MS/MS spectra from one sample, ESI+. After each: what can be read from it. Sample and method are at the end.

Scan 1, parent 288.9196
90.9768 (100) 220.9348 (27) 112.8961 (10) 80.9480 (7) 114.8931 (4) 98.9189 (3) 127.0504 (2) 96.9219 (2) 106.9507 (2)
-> Likely inorganic or metal-containing ion. Confidence 0.80. Observed at 0.2 min.

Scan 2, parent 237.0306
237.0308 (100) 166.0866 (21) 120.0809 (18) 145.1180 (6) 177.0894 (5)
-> Composition C8H10N2NaO3S+; not identified further. This ion alone may not settle the call. Observed at 0.9 min.

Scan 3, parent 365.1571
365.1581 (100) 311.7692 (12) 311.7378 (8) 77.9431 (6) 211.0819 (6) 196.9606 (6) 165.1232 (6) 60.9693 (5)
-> Tentative composition C14H30KO8+. This ion alone may not settle the call. Observed at 2.2 min.

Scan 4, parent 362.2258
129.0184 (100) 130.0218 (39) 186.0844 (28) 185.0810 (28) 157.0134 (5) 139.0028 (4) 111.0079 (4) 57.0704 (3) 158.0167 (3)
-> Tentatively Tributyl citrate, CCCCOC(=O)CC(O)(CC(=O)OCCCC)C(=O)OCCCC (C18H32O7, [M+H]+). What was isolated is the M+1 isotope of that ion. Confidence 0.69. Observed at 5.6 min.

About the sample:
Source: Homo sapiens
Instrument: Q Exactive
Study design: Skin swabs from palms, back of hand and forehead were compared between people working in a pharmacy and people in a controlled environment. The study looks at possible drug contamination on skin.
Material: skin swab
Dataset: Pharm vs Control Skin study
Keywords: Skin, Metabolomics, Drugs
